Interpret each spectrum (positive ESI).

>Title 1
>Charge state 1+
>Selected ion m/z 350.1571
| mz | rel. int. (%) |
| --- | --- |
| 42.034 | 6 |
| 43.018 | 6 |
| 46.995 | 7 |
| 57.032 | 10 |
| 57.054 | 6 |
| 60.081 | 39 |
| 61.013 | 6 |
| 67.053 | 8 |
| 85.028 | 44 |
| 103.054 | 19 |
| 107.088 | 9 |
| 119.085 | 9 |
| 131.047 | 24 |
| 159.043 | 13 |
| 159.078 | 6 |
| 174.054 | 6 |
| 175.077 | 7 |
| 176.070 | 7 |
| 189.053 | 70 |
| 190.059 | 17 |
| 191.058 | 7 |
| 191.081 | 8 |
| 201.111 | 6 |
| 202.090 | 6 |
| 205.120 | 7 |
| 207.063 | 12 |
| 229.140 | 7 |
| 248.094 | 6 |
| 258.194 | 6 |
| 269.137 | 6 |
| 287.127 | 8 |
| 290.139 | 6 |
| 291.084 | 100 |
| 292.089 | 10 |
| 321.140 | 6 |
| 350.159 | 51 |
Ion formula probably C18H24NO6+. A better scan would help confirm this. Confidence 0.70. Eluted at 472 s. CE 20.
Assigned peaks: m/z 42.034 C2H4N+; m/z 43.018 C2H3O+; m/z 57.032 C3H5O+; m/z 60.081 C3H10N+; m/z 85.028 C4H5O2+; m/z 103.054 C8H7+; m/z 119.085 C9H11+; m/z 159.043 C10H7O2+; m/z 174.054 C10H8NO2+; m/z 176.070 C10H10NO2+; m/z 189.053 C11H9O3+; m/z 201.111 C10H17O4+; m/z 205.120 C13H17O2+; m/z 269.137 C14H21O5+; m/z 291.084 C15H15O6+; m/z 350.159 precursor

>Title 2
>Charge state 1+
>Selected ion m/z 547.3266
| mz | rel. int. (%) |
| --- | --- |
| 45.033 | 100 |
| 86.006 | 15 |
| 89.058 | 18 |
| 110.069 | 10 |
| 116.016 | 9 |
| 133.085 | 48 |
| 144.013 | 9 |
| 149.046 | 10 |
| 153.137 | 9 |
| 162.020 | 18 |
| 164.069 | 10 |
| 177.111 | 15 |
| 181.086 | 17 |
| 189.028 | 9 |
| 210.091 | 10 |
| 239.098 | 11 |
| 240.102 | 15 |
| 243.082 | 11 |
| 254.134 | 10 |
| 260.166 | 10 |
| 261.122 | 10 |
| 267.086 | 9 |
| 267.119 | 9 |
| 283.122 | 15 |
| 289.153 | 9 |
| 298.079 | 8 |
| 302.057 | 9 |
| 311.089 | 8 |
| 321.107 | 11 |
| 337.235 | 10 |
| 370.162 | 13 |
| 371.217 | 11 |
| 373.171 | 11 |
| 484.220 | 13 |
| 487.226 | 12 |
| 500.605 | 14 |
Ion formula probably C24H51O13+. Another ion of the same compound would help confirm this. Eluted at 443 s. CE 20.

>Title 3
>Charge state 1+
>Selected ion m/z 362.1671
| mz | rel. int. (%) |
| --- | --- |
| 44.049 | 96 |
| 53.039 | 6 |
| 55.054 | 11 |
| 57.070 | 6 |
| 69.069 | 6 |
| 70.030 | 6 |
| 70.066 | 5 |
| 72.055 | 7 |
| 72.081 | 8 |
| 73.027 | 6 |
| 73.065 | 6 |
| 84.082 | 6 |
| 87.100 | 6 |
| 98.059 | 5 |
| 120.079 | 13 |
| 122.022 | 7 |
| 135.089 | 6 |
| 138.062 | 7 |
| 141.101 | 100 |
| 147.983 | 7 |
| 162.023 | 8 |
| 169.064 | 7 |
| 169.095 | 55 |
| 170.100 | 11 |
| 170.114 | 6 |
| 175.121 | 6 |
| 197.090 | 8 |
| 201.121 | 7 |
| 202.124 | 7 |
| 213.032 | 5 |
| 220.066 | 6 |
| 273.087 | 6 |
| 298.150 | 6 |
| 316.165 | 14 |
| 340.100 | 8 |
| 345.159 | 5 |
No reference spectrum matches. No confident formula. Low-mass fragments fit 141.101 C7H13N2O+, 98.059 C5H8NO+, 72.081 C4H10N+, 72.055 C2H6N3+, 69.069 C5H9+, 57.070 C4H9+, 55.054 C4H7+, 44.049 C2H6N+. Eluted at 442 s. CE 20.

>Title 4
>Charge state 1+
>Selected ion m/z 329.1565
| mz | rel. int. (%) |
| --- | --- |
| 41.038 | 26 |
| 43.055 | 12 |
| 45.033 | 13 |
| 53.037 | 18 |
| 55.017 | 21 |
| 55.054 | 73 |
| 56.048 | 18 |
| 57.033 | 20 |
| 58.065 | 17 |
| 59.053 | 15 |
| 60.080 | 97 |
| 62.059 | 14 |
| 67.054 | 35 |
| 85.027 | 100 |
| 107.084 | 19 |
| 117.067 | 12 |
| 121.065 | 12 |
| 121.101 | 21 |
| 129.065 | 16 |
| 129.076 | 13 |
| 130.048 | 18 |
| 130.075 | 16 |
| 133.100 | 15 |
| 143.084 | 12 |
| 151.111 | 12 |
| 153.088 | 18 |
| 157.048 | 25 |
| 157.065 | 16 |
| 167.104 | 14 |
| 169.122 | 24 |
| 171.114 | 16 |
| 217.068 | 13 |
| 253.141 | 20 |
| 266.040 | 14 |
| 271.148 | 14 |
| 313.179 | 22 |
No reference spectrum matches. No confident formula. Low-mass fragments fit 151.111 C10H15O+, 133.100 C10H13+, 129.065 C5H9N2O2+, 121.101 C9H13+, 85.027 C4H5O2+, 67.054 C5H7+, 62.059 C2H8NO+, 60.080 C3H10N+, 58.065 C3H8N+, 57.033 C3H5O+, 55.054 C4H7+, 55.017 C3H3O+, 45.033 C2H5O+, 41.038 C3H5+. Commonly read as 85.027 (the acylcarnitine marker), though other structures fit. Eluted at 474 s. CE 20.

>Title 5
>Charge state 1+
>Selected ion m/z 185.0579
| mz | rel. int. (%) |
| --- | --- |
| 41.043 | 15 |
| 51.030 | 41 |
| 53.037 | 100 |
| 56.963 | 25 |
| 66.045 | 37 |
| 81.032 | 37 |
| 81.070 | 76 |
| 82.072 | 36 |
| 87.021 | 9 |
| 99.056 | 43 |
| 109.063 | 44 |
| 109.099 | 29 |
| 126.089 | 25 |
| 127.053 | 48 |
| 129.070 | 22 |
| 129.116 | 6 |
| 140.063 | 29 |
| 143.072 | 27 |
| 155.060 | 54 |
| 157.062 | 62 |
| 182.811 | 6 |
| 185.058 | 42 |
Ion formula probably C12H9O2+. Eluted at 459 s. CE 20.

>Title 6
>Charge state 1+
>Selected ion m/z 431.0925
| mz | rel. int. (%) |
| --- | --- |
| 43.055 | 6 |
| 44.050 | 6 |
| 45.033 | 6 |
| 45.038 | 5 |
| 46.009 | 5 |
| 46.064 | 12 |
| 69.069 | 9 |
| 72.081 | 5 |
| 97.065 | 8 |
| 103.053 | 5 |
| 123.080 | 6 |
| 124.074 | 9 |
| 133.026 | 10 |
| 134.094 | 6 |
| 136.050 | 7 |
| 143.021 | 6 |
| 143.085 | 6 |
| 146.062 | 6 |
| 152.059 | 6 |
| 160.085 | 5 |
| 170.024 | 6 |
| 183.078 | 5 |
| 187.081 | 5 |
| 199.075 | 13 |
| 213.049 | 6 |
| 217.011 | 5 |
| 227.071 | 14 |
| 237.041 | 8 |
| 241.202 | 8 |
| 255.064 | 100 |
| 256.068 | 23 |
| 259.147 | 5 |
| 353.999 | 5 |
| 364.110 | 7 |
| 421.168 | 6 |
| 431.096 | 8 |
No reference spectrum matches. Ranked ion formulas (unconfirmed): C15H20N4O9P+, score 0.67. The first would be C15H19N4O9P as [M+H]+. If C15H20N4O9P+: fragments: 237.041 C10H10N2O3P+, 213.049 C8H9N2O5+, 187.081 C6H11N4O3+, 143.085 C11H11+, 136.050 C6H6N3O+, 124.074 C7H10NO+, 123.080 C8H11O+, 103.053 C8H7+, 97.065 C6H9O+, 72.081 C4H10N+, 69.069 C5H9+, 46.064 C2H8N+, 45.033 C2H5O+, 44.050 C2H6N+, 43.055 C3H7+. Eluted at 467 s. CE 20.

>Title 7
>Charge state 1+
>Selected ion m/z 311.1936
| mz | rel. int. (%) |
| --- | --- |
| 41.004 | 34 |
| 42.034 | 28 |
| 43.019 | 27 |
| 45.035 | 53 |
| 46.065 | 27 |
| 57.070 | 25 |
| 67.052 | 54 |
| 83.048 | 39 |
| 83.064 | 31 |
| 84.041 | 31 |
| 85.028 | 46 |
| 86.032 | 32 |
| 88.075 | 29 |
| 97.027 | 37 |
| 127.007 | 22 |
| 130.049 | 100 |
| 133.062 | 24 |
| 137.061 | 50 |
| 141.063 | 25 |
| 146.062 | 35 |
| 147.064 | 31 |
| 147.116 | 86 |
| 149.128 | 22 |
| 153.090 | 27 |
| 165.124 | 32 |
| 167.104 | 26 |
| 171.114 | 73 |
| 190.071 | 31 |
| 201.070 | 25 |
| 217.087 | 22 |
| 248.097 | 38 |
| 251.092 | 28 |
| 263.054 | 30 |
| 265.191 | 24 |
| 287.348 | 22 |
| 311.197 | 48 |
Ion formula probably C16H27N2O4+. The spectrum may be mixed. Eluted at 472 s. CE 20.

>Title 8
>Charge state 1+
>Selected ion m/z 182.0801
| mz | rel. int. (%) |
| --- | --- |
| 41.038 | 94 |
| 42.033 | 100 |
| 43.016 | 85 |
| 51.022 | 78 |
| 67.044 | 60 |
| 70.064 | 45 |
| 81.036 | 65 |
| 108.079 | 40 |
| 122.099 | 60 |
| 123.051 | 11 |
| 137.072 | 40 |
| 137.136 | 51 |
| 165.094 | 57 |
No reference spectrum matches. No confident formula. Low-mass fragments fit 51.022 C4H3+, 42.033 C2H4N+, 41.038 C3H5+. Eluted at 451 s. CE 20.

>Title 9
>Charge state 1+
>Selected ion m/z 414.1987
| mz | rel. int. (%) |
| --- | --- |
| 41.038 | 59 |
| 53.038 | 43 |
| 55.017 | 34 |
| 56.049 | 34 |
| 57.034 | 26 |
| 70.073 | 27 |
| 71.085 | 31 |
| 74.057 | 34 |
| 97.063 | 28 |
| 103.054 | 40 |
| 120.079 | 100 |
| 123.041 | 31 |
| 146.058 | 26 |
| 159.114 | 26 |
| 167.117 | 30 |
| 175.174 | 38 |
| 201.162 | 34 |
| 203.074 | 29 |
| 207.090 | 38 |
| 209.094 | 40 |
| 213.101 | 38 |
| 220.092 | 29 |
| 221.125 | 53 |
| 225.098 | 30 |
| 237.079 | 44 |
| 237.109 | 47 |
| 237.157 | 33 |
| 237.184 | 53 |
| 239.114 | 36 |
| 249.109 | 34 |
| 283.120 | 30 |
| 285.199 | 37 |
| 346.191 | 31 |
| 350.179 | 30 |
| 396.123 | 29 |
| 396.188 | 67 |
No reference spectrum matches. No confident formula. Low-mass fragments fit 167.117 C9H15N2O+, 71.085 C5H11+, 56.049 C3H6N+, 55.017 C3H3O+, 53.038 C4H5+, 41.038 C3H5+. Eluted at 450 s. CE 20.

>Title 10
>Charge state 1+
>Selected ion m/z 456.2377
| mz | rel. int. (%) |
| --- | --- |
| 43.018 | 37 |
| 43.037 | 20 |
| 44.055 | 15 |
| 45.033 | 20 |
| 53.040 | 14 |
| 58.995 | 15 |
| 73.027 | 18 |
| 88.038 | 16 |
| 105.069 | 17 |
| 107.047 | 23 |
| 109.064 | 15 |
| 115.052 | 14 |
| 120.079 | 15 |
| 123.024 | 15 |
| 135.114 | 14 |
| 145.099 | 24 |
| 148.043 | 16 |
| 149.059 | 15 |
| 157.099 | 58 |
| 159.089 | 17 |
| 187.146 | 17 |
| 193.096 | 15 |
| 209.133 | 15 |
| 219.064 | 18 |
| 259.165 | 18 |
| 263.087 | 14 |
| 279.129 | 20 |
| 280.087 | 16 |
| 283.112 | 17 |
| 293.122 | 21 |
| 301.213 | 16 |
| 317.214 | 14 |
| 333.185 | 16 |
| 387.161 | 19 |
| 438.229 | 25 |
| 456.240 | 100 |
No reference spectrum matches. No confident formula. Losses from the precursor: H2O to 438.229. Low-mass fragments fit 109.064 C7H9O+, 105.069 C8H9+, 45.033 C2H5O+, 43.018 C2H3O+. Eluted at 456 s. CE 20.

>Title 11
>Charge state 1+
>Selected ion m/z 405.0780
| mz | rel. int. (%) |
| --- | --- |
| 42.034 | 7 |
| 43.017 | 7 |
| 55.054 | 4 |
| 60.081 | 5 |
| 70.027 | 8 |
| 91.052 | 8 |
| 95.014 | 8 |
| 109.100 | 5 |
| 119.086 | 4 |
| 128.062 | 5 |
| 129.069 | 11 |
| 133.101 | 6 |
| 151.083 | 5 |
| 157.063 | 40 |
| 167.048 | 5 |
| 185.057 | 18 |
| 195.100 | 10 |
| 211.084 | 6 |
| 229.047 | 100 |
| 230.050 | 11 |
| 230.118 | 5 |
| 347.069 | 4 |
Likely formula C19H16O10 ([M+H]+, ion C19H17O10+). Confidence 0.74. Eluted at 450 s. CE 20.
Assigned peaks: m/z 43.017 C2H3O+; m/z 55.054 C4H7+; m/z 119.086 C9H11+; m/z 129.069 C10H9+; m/z 157.063 C11H9O+; m/z 167.048 C12H7O+; m/z 229.047 C13H9O4+
Structure candidates for C19H16O10 [M+H]+, most likely first: 0.15 O=C(O)C1OC(Oc2ccc3c(c2)oc(=O)c2cc(O)ccc23)C(O)C(O)C1O; 0.08 O=C(O)C1OC(Oc2ccc3c(=O)oc4cc(O)ccc4c3c2)C(O)C(O)C1O; 0.07 O=C(O)C1OC(Oc2ccc3c(c2)oc(=O)c2ccc(O)cc23)C(O)C(O)C1O; 0.06 urolithin A 8-O-glucuronide, O=C(O)C1OC(Oc2ccc3c(c2)c(=O)oc2cc(O)ccc23)C(O)C(O)C1O; 0.64 something else

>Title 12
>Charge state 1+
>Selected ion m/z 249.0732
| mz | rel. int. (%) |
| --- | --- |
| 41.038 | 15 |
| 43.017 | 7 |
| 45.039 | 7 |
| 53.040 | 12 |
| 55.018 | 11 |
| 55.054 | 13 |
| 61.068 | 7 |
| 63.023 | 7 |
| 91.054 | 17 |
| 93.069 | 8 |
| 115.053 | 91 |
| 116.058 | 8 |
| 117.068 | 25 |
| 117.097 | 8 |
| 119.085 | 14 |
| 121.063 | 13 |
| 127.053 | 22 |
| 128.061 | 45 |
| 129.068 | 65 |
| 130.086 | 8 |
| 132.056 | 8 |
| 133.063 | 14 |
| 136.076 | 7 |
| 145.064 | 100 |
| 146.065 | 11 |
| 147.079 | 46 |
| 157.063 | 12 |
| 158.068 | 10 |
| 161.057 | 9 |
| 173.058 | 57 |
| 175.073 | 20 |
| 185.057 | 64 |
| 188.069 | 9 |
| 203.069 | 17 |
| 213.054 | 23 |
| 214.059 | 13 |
Likely formula C13H12O5 ([M+H]+, ion C13H13O5+). Confidence 0.83. Eluted at 454 s. CE 20.
Assigned peaks: m/z 41.038 C3H5+; m/z 43.017 C2H3O+; m/z 55.018 C3H3O+; m/z 55.054 C4H7+; m/z 63.023 C5H3+; m/z 91.054 C7H7+; m/z 93.069 C7H9+; m/z 115.053 C9H7+; m/z 119.085 C9H11+; m/z 127.053 C10H7+; m/z 128.061 C10H8+•; m/z 129.068 C10H9+; m/z 145.064 C10H9O+; m/z 147.079 C10H11O+; m/z 157.063 C11H9O+; m/z 173.058 C11H9O2+; m/z 175.073 C11H11O2+; m/z 185.057 C12H9O2+; m/z 203.069 C12H11O3+; m/z 213.054 C13H9O3+
Structure candidates for C13H12O5 [M+H]+, most likely first: 0.24 O=C1OCC2C1Cc1cc3c(cc1C2O)OCO3; 0.09 O=C1OCC2C1COC2c1ccc2c(c1)OCO2; 0.04 O=C1OCC2Cc3c(cc4c(c3O)OCO4)CC12; 0.63 something else

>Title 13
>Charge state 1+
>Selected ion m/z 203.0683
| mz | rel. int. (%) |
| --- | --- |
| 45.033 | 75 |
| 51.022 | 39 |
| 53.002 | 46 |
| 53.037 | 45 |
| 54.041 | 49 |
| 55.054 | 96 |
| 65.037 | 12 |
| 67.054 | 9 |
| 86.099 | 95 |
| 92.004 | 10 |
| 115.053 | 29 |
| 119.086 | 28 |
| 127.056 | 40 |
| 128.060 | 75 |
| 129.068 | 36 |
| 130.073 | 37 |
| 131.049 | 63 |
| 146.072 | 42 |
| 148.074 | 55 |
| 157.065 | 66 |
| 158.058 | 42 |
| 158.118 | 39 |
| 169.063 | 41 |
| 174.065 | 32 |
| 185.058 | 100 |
Composition C12H11O3+; not identified further. Eluted at 459 s. CE 20.

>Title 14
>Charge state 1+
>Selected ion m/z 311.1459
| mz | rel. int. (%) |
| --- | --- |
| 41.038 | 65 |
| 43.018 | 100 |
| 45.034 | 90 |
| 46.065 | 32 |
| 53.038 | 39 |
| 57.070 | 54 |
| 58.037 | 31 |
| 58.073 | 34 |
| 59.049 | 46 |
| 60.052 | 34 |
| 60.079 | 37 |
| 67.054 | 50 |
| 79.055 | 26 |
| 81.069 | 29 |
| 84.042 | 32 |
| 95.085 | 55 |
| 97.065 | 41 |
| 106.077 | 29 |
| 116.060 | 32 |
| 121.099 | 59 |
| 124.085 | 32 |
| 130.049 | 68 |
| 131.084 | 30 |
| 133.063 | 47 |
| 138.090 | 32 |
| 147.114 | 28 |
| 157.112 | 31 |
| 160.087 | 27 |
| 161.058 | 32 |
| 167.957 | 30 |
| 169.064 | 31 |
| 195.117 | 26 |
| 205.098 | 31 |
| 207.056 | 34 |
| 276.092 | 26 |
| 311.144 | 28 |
Ion formula probably C16H23O6+. Eluted at 473 s. CE 20.

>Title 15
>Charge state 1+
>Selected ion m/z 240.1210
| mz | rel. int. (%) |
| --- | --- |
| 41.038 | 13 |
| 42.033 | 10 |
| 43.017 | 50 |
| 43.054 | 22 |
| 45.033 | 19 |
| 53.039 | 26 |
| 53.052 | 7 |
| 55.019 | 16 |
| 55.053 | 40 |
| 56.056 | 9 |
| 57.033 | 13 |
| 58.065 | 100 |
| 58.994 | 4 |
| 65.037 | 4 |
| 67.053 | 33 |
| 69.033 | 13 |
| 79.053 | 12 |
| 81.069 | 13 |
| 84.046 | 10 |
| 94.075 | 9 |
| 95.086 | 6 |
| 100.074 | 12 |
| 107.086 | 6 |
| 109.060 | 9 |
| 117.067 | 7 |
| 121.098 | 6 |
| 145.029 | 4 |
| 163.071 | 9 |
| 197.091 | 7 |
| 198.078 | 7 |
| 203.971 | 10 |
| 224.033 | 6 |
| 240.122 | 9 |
Ion formula probably C12H18NO4+. Confidence 0.57. Eluted at 465 s. CE 20.
Assigned peaks: m/z 41.038 C3H5+; m/z 42.033 C2H4N+; m/z 43.017 C2H3O+; m/z 43.054 C3H7+; m/z 45.033 C2H5O+; m/z 53.039 C4H5+; m/z 55.053 C4H7+; m/z 57.033 C3H5O+; m/z 58.065 C3H8N+; m/z 65.037 C5H5+; m/z 67.053 C5H7+; m/z 69.033 C4H5O+; m/z 79.053 C6H7+; m/z 81.069 C6H9+; m/z 95.086 C7H11+; m/z 100.074 C5H10NO+; m/z 107.086 C8H11+; m/z 240.122 precursor

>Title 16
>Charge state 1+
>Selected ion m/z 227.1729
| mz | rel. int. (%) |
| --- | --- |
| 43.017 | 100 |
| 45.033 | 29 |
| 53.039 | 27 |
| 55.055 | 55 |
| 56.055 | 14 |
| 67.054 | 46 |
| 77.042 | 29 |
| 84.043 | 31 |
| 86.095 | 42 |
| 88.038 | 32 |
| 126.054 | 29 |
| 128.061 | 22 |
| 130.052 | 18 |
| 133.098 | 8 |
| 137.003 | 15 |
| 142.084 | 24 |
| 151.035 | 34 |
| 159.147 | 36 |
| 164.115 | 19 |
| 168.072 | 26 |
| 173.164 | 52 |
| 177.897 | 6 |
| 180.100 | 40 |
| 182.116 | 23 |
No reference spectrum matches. No confident formula. Losses from the precursor: C2H7N to 182.116. Low-mass fragments fit 84.043 C4H6NO+, 45.033 C2H5O+. Commonly read as 84.043 (glutamate or glutamine fragment), though other structures fit. Eluted at 455 s. CE 20.

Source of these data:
Sample origin: Homo sapiens
Mass spectrometer: Bruker TIMS tof MS
Preparation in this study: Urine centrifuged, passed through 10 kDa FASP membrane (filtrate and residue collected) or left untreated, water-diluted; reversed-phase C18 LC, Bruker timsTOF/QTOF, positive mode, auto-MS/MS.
Extract: FASP residue (concentrate)
Material: urine
This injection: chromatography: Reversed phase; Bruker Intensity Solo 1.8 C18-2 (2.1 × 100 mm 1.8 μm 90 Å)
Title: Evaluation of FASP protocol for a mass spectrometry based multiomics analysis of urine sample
